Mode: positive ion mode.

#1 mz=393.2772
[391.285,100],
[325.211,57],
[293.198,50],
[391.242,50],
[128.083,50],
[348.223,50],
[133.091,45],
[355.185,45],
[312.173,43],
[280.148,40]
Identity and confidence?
Best ion formula, uncertain: C25H38NaO2+. This ion alone may not settle the call. tR 8.3 min.

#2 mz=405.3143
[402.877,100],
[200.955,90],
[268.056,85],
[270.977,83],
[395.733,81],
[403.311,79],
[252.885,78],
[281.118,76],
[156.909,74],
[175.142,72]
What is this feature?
Best ion formula, uncertain: C27H42NaO+. This ion alone may not settle the call. tR 10.4 min.

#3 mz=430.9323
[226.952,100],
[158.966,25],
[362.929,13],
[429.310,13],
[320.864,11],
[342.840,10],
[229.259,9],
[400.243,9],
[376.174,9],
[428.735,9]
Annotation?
Likely inorganic or metal-containing ion. A better scan would help confirm this. tR 10.5 min.

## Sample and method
Source: Cyanobacteria
MS platform: maXis
Preparation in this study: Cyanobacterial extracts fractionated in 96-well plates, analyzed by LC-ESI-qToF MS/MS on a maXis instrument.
Method: LC-ESI-qToF MS/MS, maXis
Data set: Cyanobacteria
Accession: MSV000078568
